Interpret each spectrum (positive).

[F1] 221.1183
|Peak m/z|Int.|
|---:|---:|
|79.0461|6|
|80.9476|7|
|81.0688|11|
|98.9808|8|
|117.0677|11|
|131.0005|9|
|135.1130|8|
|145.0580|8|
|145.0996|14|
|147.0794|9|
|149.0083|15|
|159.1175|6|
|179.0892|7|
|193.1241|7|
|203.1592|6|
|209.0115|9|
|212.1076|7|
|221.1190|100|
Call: Losses from the precursor: CO to 193.1241. No formula scored well. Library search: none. Observed at 6.1 min.

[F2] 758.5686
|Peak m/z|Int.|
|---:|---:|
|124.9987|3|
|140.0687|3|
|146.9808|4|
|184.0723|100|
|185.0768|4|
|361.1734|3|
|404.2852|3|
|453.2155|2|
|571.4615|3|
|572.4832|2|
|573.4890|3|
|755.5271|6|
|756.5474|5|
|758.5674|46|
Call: C42H81NO8P+; most likely C42H80NO8P as [M+H]+. No structure assigned. Class: Glycerophospholipids. Estimated probability 0.99. Observed at 7.0 min.
Fragment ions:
- 184.0723 = C5H15NO4P+
- 758.5674 = C42H81NO8P+ (precursor)

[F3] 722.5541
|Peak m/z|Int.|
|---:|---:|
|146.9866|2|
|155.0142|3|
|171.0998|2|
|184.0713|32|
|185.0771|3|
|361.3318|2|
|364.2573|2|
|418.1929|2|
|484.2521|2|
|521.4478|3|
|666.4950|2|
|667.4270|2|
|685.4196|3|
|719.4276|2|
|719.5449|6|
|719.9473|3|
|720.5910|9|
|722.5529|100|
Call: No formula scored well. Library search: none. Observed at 10.8 min.

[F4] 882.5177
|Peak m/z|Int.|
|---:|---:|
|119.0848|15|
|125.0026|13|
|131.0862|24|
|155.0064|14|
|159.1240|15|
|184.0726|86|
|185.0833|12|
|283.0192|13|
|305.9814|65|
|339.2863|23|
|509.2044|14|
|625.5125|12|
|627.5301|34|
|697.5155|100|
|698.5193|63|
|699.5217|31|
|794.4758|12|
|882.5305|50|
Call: Small ions: 119.0848 C9H11+. No formula scored well. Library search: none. Observed at 11.1 min.

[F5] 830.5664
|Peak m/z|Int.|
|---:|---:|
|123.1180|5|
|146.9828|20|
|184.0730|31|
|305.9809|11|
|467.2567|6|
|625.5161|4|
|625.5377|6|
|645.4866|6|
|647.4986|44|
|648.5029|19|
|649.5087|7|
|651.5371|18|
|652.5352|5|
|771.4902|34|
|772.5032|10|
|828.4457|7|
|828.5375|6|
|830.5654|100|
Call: Likely the lipid PC 38:5 (C46H82NO8P, [M+Na]+). Estimated probability 0.85. Observed at 11.9 min.
Fragment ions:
- 146.9828 = C4H4O4P+
- 645.4866 = C43H65O4+
- 652.5352 = C37H76NNaO4P+
- 771.4902 = C43H73NaO8P+
- 830.5654 = C46H82NNaO8P+ (precursor)

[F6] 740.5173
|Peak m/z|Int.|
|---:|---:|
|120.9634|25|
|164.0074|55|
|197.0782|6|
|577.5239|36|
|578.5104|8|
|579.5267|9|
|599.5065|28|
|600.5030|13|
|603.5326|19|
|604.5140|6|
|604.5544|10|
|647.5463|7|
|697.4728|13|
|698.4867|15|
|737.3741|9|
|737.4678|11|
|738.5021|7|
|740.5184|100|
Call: Likely the lipid PE 34:1 (C39H76NO8P, [M+Na]+). Estimated probability 0.74. Observed at 13.6 min.
Fragment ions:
- 164.0074 = C2H8NNaO4P+
- 197.0782 = C8H14NaO4+
- 600.5030 = C33H72NNaO4P+
- 697.4728 = C37H71NaO8P+
- 740.5184 = C39H76NNaO8P+ (precursor)

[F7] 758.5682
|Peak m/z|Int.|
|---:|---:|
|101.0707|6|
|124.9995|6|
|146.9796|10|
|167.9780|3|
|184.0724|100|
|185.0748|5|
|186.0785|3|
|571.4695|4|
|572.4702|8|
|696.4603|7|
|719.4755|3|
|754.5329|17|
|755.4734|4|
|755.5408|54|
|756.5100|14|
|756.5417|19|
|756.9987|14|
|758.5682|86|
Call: C42H81NO8P+; most likely C42H80NO8P as [M+H]+. No structure assigned. Observed at 14.2 min.

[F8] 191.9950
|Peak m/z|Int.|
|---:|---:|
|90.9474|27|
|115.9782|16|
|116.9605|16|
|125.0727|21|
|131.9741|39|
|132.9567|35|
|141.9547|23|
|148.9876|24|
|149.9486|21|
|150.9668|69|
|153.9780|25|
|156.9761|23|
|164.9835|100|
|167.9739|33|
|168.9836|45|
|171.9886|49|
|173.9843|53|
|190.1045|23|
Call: Reads as inorganic or metal-containing ion. Estimated probability 0.65. Observed at 15.0 min.

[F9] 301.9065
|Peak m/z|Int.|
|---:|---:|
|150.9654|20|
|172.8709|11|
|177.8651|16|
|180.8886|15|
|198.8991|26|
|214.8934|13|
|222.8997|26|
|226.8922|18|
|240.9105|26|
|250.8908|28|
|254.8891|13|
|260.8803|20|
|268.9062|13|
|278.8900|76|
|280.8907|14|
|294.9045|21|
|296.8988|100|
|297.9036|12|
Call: Reads as inorganic or metal-containing ion. Estimated probability 0.65. Observed at 15.0 min.

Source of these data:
Sample origin: Mus musculus
MS platform: maXis
Health: autism spectrum disorder model
Project: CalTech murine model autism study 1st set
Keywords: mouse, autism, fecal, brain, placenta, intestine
